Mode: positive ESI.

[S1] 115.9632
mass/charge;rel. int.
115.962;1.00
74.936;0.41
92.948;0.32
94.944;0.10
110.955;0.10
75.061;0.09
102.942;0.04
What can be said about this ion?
Reads as inorganic or metal-containing ion. Estimated probability 0.80. Elutes at 423 s.

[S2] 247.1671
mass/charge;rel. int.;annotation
124.087;1.00;C6H10N3+ (C6H9N3 lost)
80.950;0.22;
125.091;0.16;
181.976;0.15;
187.986;0.15;
120.074;0.13;
189.112;0.12;C10H13N4+ (C2H6N2 lost)
107.962;0.11;
154.974;0.11;
201.099;0.11;
107.051;0.11;
148.087;0.10;C8H10N3+ (C4H9N3 lost)
203.119;0.10;
136.090;0.09;
147.054;0.09;
126.088;0.09;
208.971;0.08;
229.132;0.07;
141.974;0.05;
Best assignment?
Best ion formula, uncertain: C12H19N6+. This scan alone may not settle the call. Estimated probability 0.83. Elutes at 427 s.

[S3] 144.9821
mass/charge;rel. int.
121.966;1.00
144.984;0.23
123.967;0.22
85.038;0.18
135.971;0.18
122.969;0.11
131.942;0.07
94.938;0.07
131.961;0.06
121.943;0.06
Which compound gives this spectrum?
Best ion formula, uncertain: C2H7ClO3P+. This scan alone may not settle the call. Some main peaks are unassigned, so the spectrum may be mixed. Elutes at 429 s.

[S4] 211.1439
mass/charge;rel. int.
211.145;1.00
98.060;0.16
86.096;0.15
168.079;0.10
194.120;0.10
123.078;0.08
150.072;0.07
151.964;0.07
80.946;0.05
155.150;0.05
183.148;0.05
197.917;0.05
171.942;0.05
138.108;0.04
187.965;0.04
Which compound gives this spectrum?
Ion C11H19N2O2+, likely [M+H]+ of C11H18N2O2; structure open. Elutes at 435 s.

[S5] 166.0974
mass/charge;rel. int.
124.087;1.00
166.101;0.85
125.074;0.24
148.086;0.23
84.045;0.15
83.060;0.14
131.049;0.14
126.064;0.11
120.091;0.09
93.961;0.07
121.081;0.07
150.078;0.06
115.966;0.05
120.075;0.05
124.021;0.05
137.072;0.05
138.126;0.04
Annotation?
Mass differences fit H2O to 148.086, C2H2O to 124.087. Formula candidates: C8H12N3O+ 0.80. If right, neutral C8H11N3O, [M+H]+. Assuming C8H12N3O+: fragments: 148.086 C8H10N3+, 137.072 C7H9N2O+, 126.064 C5H8N3O+, 124.087 C6H10N3+, 84.045 C4H6NO+, 83.060 C4H7N2+. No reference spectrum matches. Elutes at 437 s.

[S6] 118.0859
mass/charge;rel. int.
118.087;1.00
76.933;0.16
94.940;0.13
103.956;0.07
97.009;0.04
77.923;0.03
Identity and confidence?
Best ion formula, uncertain: C5H12NO2+. Elutes at 449 s.

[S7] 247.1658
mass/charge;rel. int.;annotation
124.085;1.00;C6H10N3+ (C6H9N3 lost)
247.163;0.16;precursor
206.134;0.16;
181.975;0.16;
148.087;0.11;C8H10N3+ (C4H9N3 lost)
174.132;0.11;
149.090;0.10;
230.140;0.10;C12H16N5+ (NH3 lost)
125.095;0.09;
126.062;0.08;
80.946;0.08;
188.991;0.08;
164.965;0.07;
109.076;0.07;C6H9N2+ (C6H10N4 lost)
202.099;0.06;
165.116;0.06;
229.068;0.04;
Identity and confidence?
Best ion formula, uncertain: C12H19N6+. This scan alone may not settle the call. Estimated probability 0.78. Elutes at 459 s.

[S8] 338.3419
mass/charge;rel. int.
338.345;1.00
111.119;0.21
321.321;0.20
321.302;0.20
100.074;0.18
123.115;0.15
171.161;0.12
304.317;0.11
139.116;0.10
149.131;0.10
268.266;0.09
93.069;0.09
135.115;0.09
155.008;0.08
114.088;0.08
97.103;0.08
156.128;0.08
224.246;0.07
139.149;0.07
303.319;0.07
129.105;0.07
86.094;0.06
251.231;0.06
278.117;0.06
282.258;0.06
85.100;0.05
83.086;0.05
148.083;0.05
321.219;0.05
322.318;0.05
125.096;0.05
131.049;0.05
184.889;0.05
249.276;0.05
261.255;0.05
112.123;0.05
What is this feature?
Small ions: 139.149 C10H19+, 85.100 C6H13+, 83.086 C6H11+. Formula: undetermined. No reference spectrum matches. Elutes at 472 s.

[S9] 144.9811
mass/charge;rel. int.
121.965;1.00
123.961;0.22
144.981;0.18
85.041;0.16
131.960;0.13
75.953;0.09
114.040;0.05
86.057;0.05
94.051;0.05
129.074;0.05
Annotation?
Reads as inorganic or metal-containing ion. Estimated probability 0.80. Elutes at 478 s.

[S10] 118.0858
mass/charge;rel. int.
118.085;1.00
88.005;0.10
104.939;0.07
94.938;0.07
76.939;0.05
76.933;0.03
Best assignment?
Best ion formula, uncertain: C5H12NO2+. Elutes at 482 s.

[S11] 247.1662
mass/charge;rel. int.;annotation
124.087;1.00;C6H10N3+ (C6H9N3 lost)
148.087;0.19;C8H10N3+ (C4H9N3 lost)
181.974;0.13;
125.092;0.08;
190.114;0.06;
83.058;0.05;
163.964;0.05;
131.962;0.05;
166.098;0.05;
135.971;0.05;
163.071;0.04;C6H7N6+ (C6H12 lost)
137.969;0.04;
189.076;0.04;
159.099;0.04;
163.906;0.04;
Annotation?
Best ion formula, uncertain: C12H19N6+. This scan alone may not settle the call. Estimated probability 0.90. Elutes at 490 s.

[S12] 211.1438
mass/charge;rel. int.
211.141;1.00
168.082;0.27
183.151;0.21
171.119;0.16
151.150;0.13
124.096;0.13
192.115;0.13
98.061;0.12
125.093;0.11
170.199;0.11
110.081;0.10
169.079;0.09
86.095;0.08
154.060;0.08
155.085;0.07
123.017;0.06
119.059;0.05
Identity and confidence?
Ion formula C11H19N2O2+; adduct and structure open. This scan alone may not settle the call. Elutes at 499 s.

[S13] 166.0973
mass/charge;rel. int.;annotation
166.098;1.00;precursor
124.087;0.70;C6H10N3+ (C2H2O lost)
148.085;0.20;
125.093;0.13;
83.061;0.09;C4H7N2+ (C4H5NO lost)
120.079;0.08;
124.110;0.07;
125.072;0.07;C6H9N2O+ (C2H3N lost)
107.053;0.05;
147.093;0.05;
149.070;0.04;C8H9N2O+ (NH3 lost)
108.046;0.04;C6H6NO+ (C2H6N2 lost)
84.039;0.03;
85.037;0.03;
123.093;0.03;C7H11N2+ (HNCO lost)
125.038;0.03;
121.071;0.03;
Identity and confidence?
Ion C8H12N3O+, likely [M+H]+ of C8H11N3O; structure open. Class: Organonitrogen compounds. This scan alone may not settle the call. Estimated probability 0.93. Elutes at 501 s.

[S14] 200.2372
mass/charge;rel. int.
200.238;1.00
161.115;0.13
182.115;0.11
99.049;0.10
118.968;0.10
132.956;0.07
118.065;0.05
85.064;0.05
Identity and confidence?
Best ion formula, uncertain: C13H30N+. Elutes at 510 s.

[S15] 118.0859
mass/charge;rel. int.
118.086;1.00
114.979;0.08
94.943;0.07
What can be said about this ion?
Ion formula C5H12NO2+; adduct and structure open. This scan alone may not settle the call. Elutes at 518 s.

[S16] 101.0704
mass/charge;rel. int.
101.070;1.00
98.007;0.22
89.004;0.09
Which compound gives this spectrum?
Best ion formula, uncertain: C4H9N2O+. This scan alone may not settle the call. Elutes at 519 s.

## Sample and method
Organism listed for the study: Escherichia coli
Acquired on: maXis 4G
Preparation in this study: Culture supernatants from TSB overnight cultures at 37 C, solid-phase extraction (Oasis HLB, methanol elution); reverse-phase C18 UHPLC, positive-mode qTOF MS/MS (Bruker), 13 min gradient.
Extract: solid-phase extraction, methanol eluate
Material: culture supernatant
Medium: tryptic soy broth
Title: AMG Bloom Attack
MassIVE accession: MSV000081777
